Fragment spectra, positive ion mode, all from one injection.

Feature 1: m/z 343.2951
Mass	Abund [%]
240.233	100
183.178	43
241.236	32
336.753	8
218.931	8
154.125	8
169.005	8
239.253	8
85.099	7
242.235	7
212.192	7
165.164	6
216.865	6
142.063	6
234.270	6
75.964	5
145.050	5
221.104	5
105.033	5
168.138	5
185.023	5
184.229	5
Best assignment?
The ion is C19H39N2O3+. Likely class: Carboxylic acids and derivatives. This scan alone may not settle the call. RT 325 s.
Fragment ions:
  240.233 C15H30NO+
  168.138 C10H18NO+
  165.164 C12H21+
  105.033 C7H5O+

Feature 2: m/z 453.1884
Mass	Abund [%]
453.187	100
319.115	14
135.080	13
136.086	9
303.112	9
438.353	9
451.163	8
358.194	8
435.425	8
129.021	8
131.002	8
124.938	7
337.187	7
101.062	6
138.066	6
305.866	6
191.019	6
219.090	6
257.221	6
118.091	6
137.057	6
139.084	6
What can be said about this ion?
Best ion formula, uncertain: C24H30NaO7+. RT 348 s.

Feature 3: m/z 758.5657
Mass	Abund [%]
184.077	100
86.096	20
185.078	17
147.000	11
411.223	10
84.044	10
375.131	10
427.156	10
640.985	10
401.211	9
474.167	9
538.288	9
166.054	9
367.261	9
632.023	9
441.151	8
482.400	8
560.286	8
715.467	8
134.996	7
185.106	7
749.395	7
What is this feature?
Likely the lipid PC 34:2 (C42H80NO8P, [M+H]+). RT 385 s.
Fragment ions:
  482.400 C25H57NO5P+
  184.077 C12H10NO+
  86.096 C5H12N+
  84.044 C4H6NO+

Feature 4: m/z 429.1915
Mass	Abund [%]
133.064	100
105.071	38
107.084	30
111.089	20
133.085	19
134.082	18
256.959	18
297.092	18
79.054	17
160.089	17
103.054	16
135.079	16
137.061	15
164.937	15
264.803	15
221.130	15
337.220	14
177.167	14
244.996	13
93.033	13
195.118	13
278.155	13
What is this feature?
Best ion formula, uncertain: C24H29O7+. Some main peaks are unassigned, so the spectrum may be mixed. RT 389 s.

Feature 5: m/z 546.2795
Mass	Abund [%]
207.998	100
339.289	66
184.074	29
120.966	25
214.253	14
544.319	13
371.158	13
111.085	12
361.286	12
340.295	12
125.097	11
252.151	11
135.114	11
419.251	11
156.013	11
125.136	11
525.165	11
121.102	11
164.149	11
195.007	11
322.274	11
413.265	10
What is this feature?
A weak lead: LPS 18:1, C24H46NO9P, [M+Na]+. RT 397 s.
Fragment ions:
  413.265 C19H42O7P+
  371.158 C16H29NaO6P+
  361.286 C20H42O3P+
  214.253 C14H32N+
  207.998 C3H8NNaO6P+
  125.097 C8H13O+
  121.102 C9H13+

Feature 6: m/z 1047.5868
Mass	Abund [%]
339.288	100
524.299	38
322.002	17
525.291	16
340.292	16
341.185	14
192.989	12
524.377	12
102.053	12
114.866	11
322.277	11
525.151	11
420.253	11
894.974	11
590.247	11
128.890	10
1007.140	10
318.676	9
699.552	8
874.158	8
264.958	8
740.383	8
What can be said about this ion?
Likely the lipid LPS 18:1 (C24H46NO9P, [2M+H]+). Another ion of the same compound would help confirm this. RT 399 s.
Fragment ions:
  339.288 C21H39O3+
  192.989 C5H6O6P+

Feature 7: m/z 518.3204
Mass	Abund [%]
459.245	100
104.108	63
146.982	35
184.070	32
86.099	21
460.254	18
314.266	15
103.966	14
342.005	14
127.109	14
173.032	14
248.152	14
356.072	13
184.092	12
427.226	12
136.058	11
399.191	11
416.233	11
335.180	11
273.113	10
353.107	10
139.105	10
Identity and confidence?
Likely the lipid LPC 16:0 (C24H50NO7P, [M+Na]+). RT 404 s.
Fragment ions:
  459.245 C21H41NaO7P+ loss of C3H9N
  314.266 C18H36NO3+
  146.982 C2H5NaO4P+
  104.108 C5H14NO+

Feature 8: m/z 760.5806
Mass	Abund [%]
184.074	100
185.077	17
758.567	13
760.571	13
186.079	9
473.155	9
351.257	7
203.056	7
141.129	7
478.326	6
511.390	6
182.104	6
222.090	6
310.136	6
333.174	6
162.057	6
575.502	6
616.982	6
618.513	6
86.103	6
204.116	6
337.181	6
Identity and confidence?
Likely the lipid PC 34:1 (C42H82NO8P, [M+H]+). RT 419 s.
Fragment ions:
  575.502 C37H67O4+
  511.390 C30H56O4P+
  478.326 C24H49NO6P+
  337.181 C22H25O3+
  182.104 C6H16NO5+

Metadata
Species named by the depositors: Homo sapiens
MS platform: maXis
Preparation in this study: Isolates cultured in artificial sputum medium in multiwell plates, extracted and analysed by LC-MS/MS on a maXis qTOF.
Medium: artificial sputum medium
Material: culture
Dataset: CF Strains ASM Media
